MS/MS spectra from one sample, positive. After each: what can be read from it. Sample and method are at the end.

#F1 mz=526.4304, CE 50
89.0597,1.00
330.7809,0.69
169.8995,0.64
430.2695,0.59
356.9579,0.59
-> Best ion formula, uncertain: C27H60NO8+. This scan alone may not settle the call. Some main peaks are unassigned, so the spectrum may be mixed. It comes off at 2.4 min.

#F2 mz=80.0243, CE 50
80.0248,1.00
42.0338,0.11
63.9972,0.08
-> Ion formula C2H7OS+; adduct and structure open. What was isolated is the M+1 isotope of that ion. It comes off at 2.4 min.

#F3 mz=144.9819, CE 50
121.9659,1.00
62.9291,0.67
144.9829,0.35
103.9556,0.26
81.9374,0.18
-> Likely inorganic or metal-containing ion. Estimated probability 0.65. It comes off at 2.4 min.

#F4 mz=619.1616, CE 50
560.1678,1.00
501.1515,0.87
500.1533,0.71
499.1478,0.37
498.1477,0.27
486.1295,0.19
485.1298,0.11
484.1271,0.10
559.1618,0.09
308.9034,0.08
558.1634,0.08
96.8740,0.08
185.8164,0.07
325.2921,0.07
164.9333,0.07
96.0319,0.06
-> Tentative formulas, best first: C32H26F3N4O4S+ (81% of fragment height). The spectrum may be mixed. It comes off at 2.4 min.

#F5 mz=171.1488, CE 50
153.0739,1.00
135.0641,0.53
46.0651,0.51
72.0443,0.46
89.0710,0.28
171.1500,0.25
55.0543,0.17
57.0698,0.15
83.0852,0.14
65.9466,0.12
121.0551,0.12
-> Ion formula C9H19N2O+; adduct and structure open. The spectrum may be mixed. It comes off at 2.4 min.

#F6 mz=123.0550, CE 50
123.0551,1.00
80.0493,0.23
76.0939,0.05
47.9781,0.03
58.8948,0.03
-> C6H7N2O+; most likely C6H6N2O as [M+H]+. No structure assigned. Estimated probability 0.89. It comes off at 2.4 min.
Ranked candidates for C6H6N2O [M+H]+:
- Nicotinamide, NC(=O)c1cccnc1: 43%
- Isonicotinamide, NC(=O)c1ccncc1: 10%
- 4H-pyrrolo[1,2-e][1,2,5]oxadiazine, C1=NOc2cccn2C1: 4%
- other: 43%
Peak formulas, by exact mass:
- 80.0493 C5H6N+ (HNCO lost)
- 123.0551 precursor

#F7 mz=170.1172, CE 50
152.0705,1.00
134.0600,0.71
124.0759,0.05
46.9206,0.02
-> Best ion formula, uncertain: C9H16NO2+. This scan alone may not settle the call. Some main peaks are unassigned, so the spectrum may be mixed. The spectrum may be mixed. It comes off at 2.5 min.

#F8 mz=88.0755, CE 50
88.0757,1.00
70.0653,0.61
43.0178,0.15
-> C4H10NO+; most likely C4H9NO as [M+H]+. No structure assigned. Estimated probability 0.88. It comes off at 2.4 min.
Ranked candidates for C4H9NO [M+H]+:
- Dimethylacetamide, CC(=O)N(C)C: 24%
- 3-aminobutan-2-one, CC(=O)C(C)N: 7%
- pyrrolidin-3-ol, OC1CCNC1: 4%
- 2-(1-Aziridinyl)ethanol, OCCN1CC1: 3%
- other: 62%
Peak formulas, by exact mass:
- 43.0178 C2H3O+ (C2H7N lost)
- 70.0653 C4H8N+ (H2O lost)
- 88.0757 precursor

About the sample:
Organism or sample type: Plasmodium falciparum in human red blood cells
Instrument: Thermo Orbitrap Exploris 240
Run details: strain: PfD7-GFP; time: 8 h; dose: 41 µM; health: infected; material: red blood cells; chromatography: HILIC; Atlantis Premier BEH Z-HILIC (100 x 2.1mm, 1.7um)
Dataset: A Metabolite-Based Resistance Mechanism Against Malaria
